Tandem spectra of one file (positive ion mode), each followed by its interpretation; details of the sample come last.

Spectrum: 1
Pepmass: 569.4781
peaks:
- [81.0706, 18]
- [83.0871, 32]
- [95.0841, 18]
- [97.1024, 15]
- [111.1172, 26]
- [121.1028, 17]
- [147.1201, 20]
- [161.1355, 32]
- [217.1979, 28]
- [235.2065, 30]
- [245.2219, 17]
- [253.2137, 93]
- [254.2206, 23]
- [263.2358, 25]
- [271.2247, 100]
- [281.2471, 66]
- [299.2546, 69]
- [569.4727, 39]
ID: Low-mass fragments fit 111.1172 C8H15+. RT = 10.1 min

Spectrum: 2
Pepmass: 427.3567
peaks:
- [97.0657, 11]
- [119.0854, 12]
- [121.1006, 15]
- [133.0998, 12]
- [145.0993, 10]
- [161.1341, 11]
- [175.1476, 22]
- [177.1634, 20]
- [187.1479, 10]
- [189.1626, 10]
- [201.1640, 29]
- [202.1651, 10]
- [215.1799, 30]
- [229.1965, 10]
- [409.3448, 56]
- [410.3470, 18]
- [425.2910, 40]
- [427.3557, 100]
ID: Ion C29H47O2+, likely [M+H]+ of C29H46O2; structure open. Confidence 0.78. RT = 9.9 min.
Peaks:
97.0657 C6H9O+
119.0854 C9H11+
121.1006 C9H13+
175.1476 C13H19+
177.1634 C13H21+
187.1479 C14H19+
201.1640 C15H21+
215.1799 C16H23+
409.3448 C29H45O+ (H2O lost)
427.3557 C29H47O2+ precursor

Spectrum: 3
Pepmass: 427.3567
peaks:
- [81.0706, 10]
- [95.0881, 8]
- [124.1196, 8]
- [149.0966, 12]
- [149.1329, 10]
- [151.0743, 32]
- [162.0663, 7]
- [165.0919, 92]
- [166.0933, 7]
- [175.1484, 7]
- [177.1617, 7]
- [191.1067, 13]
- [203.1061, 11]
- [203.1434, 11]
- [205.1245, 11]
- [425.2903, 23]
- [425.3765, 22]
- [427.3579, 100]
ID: Ion C29H47O2+, likely [M+H]+ of C29H46O2; structure open. RT = 10.1 min

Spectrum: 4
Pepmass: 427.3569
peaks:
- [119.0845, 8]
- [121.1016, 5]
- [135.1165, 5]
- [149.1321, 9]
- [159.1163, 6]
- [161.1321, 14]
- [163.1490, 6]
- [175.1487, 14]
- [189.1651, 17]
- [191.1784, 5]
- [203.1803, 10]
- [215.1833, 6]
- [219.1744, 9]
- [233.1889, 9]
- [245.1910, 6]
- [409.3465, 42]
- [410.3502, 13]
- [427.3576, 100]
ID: Ion C29H47O2+, likely [M+H]+ of C29H46O2; structure open. Confidence 0.77. RT = 10.2 min.
Peaks:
119.0845 C9H11+
121.1016 C9H13+
135.1165 C10H15+
149.1321 C11H17+
159.1163 C12H15+
161.1321 C12H17+
163.1490 C12H19+
175.1487 C13H19+
191.1784 C14H23+
219.1744 C15H23O+
233.1889 C16H25O+
409.3465 C29H45O+ (H2O lost)
427.3576 C29H47O2+ precursor

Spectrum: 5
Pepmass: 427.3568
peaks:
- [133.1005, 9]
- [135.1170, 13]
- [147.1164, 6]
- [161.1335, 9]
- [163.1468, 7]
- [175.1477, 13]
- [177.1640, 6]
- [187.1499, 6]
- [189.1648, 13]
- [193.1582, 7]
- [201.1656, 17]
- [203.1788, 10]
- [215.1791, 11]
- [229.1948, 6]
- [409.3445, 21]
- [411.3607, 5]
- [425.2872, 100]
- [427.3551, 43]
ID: Ion C29H47O2+, likely [M+H]+ of C29H46O2; structure open. RT = 9.9 min

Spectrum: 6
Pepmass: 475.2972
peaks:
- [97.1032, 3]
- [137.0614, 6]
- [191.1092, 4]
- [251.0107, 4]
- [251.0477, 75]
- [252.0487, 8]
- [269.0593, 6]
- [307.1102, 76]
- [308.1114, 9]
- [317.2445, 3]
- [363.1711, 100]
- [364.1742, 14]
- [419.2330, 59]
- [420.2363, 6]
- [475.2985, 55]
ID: Ion C28H44O4P+, likely [M+H]+ of C28H43O4P; structure open. RT = 9.9 min

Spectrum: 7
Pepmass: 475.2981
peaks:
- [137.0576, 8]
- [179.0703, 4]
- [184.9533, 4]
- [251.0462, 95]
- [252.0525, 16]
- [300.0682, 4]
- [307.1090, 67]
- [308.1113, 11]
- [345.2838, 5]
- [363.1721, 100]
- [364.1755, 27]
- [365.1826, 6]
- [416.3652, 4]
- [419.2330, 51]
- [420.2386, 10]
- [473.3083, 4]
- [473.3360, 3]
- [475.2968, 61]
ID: Ion C28H44O4P+, likely [M+H]+ of C28H43O4P; structure open. Likely class: Organic phosphoric acids and derivatives. Confidence 0.88. RT = 10.0 min.
Possible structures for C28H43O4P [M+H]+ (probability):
0.30 bis(2,4-ditert-butylphenyl) hydrogen phosphate, CC(C)(C)c1ccc(OP(=O)(O)Oc2ccc(C(C)(C)C)cc2C(C)(C)C)c(C(C)(C)C)c1
0.07 bis(2,6-ditert-butylphenyl) hydrogen phosphate, CC(C)(C)c1cccc(C(C)(C)C)c1OP(=O)(O)Oc1c(C(C)(C)C)cccc1C(C)(C)C
0.04 CC(C)(C)CC(C)(C)c1ccc(OP(=O)(O)Oc2ccc(C(C)(C)CC(C)(C)C)cc2)cc1
0.03 bis(3,5-ditert-butylphenyl) hydrogen phosphate, CC(C)(C)c1cc(OP(=O)(O)Oc2cc(C(C)(C)C)cc(C(C)(C)C)c2)cc(C(C)(C)C)c1
0.56 something else
Peaks:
251.0462 C12H12O4P+
307.1090 C16H20O4P+
363.1721 C20H28O4P+
419.2330 C24H36O4P+ (C4H8 lost)
475.2968 C28H44O4P+ precursor

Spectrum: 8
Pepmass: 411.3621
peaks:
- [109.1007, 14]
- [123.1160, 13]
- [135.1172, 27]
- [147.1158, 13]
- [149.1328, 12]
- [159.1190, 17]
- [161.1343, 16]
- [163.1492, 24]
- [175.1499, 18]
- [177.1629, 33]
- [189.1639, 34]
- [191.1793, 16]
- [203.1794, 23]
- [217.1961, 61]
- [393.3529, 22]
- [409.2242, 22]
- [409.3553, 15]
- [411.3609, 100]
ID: Ion formula probably C29H47O+. RT = 10.0 min

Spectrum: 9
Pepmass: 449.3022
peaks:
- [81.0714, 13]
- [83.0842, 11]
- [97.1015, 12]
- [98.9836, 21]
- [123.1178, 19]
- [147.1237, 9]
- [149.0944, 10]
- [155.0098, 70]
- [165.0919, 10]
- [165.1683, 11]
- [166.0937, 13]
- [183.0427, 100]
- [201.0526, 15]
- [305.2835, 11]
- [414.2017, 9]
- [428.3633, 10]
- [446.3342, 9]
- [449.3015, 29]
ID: Low-mass fragments fit 147.1237 C5H15N4O+, 97.1015 C7H13+. RT = 10.1 min

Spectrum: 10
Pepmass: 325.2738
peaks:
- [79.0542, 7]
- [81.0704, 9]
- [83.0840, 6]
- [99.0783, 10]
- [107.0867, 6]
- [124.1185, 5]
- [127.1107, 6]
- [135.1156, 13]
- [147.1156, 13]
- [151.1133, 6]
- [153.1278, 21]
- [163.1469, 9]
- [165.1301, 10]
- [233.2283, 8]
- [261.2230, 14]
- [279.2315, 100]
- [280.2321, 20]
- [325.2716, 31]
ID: Ion formula C20H37O3+; adduct and structure open. A better scan would help confirm this. Confidence 0.95. RT = 10.2 min.
Peaks:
79.0542 C6H7+
81.0704 C6H9+
127.1107 C8H15O+
153.1278 C10H17O+
279.2315 C18H31O2+ (C2H6O lost)
325.2716 C20H37O3+ precursor

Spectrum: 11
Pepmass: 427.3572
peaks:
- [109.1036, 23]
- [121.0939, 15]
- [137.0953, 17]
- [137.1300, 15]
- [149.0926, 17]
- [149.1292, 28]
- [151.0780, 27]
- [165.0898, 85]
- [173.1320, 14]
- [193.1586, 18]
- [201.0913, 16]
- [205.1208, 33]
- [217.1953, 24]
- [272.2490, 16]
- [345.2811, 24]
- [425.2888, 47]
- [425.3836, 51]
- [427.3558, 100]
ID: Ion formula probably C29H47O2+. RT = 10.1 min

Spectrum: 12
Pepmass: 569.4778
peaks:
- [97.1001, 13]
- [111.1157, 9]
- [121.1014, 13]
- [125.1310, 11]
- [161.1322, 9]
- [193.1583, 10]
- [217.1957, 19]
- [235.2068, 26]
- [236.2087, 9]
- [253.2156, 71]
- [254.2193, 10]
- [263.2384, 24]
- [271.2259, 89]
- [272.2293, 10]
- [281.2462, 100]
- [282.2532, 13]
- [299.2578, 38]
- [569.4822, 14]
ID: Ion formula probably C34H65O6+. Confidence 0.69. RT = 10.1 min.
Peaks:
97.1001 C7H13+
121.1014 C9H13+
161.1322 C12H17+
193.1583 C13H21O+
217.1957 C16H25+
253.2156 C16H29O2+
271.2259 C16H31O3+
299.2578 C18H35O3+
569.4822 C34H65O6+ precursor

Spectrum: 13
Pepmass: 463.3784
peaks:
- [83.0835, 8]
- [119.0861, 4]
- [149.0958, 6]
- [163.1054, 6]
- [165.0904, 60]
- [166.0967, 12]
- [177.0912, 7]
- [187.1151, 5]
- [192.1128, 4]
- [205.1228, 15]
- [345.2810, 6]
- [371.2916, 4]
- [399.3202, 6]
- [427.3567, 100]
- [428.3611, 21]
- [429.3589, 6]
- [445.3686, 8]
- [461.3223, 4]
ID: Ion formula probably C29H51O4+. This ion alone may not settle the call. Confidence 0.86. RT = 10.1 min.
Peaks:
119.0861 C9H11+
149.0958 C10H13O+
165.0904 C10H13O2+
177.0912 C11H13O2+
205.1228 C13H17O2+
427.3567 C29H47O2+ (2 H2O lost)
445.3686 C29H49O3+ (H2O lost)

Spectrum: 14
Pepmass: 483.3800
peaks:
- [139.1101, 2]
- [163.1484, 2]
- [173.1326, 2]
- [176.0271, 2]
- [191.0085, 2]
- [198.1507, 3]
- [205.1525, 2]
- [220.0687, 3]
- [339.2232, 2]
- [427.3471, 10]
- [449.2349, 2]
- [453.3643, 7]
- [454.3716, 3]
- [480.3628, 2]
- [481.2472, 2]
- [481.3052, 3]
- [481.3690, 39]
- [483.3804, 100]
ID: Ion formula probably C30H52NaO3+. A better scan would help confirm this. RT = 9.9 min

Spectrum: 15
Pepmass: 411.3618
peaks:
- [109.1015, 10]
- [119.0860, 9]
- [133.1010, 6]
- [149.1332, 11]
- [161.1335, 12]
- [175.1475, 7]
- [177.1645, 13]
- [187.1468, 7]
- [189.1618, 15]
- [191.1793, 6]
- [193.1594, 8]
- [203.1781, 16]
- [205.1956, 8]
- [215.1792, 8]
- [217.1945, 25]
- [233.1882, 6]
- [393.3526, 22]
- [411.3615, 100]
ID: Ion C29H47O+, likely [M+H]+ of C29H46O; structure open. Likely class: Prenol lipids. Confidence 0.85. RT = 10.0 min.
Possible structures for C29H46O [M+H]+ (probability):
0.29 CC1(C)CCC2CCC3(C)C(=CCC4C5(C)CCC(=O)C(C)(C)C5CCC43C)C2C1
0.03 CC1CCC2(C)CCC3(C)C(=CCC4C5(C)CCC(=O)C(C)C5CCC43C)C2C1C
0.68 something else
Peaks:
109.1015 C8H13+
119.0860 C9H11+
133.1010 C10H13+
149.1332 C11H17+
175.1475 C13H19+
177.1645 C13H21+
191.1793 C14H23+
193.1594 C13H21O+
205.1956 C15H25+
215.1792 C16H23+
217.1945 C16H25+
411.3615 C29H47O+ precursor

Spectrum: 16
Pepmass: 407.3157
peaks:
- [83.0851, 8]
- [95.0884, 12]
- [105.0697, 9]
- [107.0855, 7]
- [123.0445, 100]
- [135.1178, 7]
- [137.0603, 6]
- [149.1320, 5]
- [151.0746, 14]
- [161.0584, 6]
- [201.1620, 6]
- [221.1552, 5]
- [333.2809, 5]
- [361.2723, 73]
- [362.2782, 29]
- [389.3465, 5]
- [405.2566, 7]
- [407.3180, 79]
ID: Low-mass fragments fit 149.1320 C11H17+, 107.0855 C8H11+, 105.0697 C8H9+, 83.0851 C6H11+. RT = 10.1 min

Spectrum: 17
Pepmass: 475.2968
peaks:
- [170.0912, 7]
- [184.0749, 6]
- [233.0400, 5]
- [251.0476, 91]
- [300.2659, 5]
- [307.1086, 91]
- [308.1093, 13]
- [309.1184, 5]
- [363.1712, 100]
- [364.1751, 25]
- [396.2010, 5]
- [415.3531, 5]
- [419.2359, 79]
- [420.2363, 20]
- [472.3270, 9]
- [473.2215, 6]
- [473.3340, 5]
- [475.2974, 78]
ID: Ion C28H44O4P+, likely [M+H]+ of C28H43O4P; structure open. RT = 9.9 min

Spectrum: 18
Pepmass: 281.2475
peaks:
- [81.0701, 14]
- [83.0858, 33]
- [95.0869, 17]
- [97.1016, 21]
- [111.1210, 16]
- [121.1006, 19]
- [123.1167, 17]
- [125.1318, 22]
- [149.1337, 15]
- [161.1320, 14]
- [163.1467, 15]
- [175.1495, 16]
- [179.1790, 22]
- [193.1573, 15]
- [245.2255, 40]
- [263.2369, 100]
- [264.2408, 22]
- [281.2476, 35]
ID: Ion formula C18H33O2+; adduct and structure open. A better scan would help confirm this. Confidence 0.98. RT = 9.9 min.
Peaks:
81.0701 C6H9+
83.0858 C6H11+
97.1016 C7H13+
121.1006 C9H13+
123.1167 C9H15+
125.1318 C9H17+
179.1790 C13H23+
245.2255 C18H29+ (2 H2O lost)
263.2369 C18H31O+ (H2O lost)
281.2476 C18H33O2+ precursor

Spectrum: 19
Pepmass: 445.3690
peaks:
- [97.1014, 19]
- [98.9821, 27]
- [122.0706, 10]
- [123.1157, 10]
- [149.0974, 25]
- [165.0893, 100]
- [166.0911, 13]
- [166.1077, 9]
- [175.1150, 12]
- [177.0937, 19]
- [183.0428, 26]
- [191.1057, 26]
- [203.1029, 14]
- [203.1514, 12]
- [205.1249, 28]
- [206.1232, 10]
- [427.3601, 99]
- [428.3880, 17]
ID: Ion formula C29H49O3+; adduct and structure open. A better scan would help confirm this. Much of the strong signal is not assigned to this ion. RT = 10.1 min

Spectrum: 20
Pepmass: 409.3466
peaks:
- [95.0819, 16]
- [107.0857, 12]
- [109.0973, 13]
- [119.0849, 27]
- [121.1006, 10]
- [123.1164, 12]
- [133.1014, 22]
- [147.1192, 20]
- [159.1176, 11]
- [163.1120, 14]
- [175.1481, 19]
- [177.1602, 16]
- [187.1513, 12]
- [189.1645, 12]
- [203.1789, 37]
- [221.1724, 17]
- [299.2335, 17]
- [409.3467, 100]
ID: Ion formula C29H45O+; adduct and structure open. RT = 10.2 min

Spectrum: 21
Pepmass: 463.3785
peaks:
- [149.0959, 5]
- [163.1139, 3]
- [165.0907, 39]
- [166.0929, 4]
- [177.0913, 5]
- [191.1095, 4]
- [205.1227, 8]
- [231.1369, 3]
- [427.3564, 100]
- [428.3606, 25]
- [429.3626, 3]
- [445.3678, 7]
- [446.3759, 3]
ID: Tentatively Cc1c(C)c2c(c(C)c1O)CCC(C)(CCCC(C)CCCC(C)(O)CCCC(C)(C)O)O2 or a related isomer (C29H50O4, [M+H]+). Likely class: Prenol lipids. Confidence 0.51. RT = 10.1 min.
Possible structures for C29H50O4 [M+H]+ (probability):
0.37 Cc1c(C)c2c(c(C)c1O)CCC(C)(CCCC(C)CCCC(C)(O)CCCC(C)(C)O)O2
0.10 CC1=C(C)C(=O)C(CCC(C)(O)CCCC(C)CCCC(C)CCCC(C)(C)O)=C(C)C1=O
0.09 Cc1c(C)c2c(c(C)c1O)CCC(C)(CCCC(C)CC(O)CC(C)CCCC(C)(C)O)O2
0.04 Cc1c(C)c2c(c(C)c1O)CC(O)C(C)(CCCC(C)CCCC(C)CCCC(C)CO)O2 (in silico)
0.40 something else
Peaks:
149.0959 C10H13O+
165.0907 C10H13O2+
177.0913 C11H13O2+
205.1227 C13H17O2+
427.3564 C29H47O2+ (2 H2O lost)
445.3678 C29H49O3+ (H2O lost)

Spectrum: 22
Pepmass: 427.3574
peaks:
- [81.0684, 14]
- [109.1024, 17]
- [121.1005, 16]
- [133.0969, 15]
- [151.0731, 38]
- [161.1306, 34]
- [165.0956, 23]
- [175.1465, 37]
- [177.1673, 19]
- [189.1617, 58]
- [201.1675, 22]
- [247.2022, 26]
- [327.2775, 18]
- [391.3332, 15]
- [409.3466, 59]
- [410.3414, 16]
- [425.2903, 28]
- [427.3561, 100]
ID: Ion formula probably C29H47O2+. Much of the strong signal is not assigned to this ion. RT = 10.2 min

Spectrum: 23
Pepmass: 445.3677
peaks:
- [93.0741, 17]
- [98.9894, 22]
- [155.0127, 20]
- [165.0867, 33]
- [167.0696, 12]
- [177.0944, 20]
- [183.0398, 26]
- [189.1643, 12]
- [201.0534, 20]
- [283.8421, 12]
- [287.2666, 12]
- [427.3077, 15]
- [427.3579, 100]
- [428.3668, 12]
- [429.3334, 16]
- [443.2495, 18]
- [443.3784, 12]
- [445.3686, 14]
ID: Ion formula C29H49O3+; adduct and structure open. RT = 10.1 min

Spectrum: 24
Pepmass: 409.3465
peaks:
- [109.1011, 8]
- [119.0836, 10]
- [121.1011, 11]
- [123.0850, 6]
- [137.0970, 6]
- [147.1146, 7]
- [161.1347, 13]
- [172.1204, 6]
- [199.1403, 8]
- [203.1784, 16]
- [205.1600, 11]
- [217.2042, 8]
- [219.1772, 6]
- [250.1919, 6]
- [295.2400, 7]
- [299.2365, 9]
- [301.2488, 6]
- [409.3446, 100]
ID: Ion formula probably C29H45O+. RT = 10.2 min

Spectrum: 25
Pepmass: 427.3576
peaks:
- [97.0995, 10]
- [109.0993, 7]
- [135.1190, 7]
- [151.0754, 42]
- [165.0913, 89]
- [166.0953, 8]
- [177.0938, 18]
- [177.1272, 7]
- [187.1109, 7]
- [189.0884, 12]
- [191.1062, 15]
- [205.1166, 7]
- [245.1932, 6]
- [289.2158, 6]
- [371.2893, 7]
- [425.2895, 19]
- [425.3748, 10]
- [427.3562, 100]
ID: Ion formula probably C29H47O2+. Likely class: Prenol lipids. Confidence 0.72. RT = 10.1 min.
Possible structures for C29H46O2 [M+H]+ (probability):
0.21 CC(C)=CCCC(C)=CCCC(C)CCCC1(C)CCc2c(C)c(O)c(C)c(C)c2O1
0.17 CCCCCC=CCC=CCCCCCCCC1(C)CCc2cc(O)c(C)c(C)c2O1
0.04 Cc1c(C)c2c(c(C)c1O)CCC(C)(CCCC(C)CC=CC(C)C=CCC(C)C)O2
0.58 something else
Peaks:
151.0754 C9H11O2+
165.0913 C10H13O2+
177.1272 C12H17O+
187.1109 C13H15O+
191.1062 C12H15O2+
289.2158 C19H29O2+
427.3562 C29H47O2+ precursor

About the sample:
Organism or sample type: Mus musculus
Acquired on: maXis
Data set: CalTech murine model autism study
MassIVE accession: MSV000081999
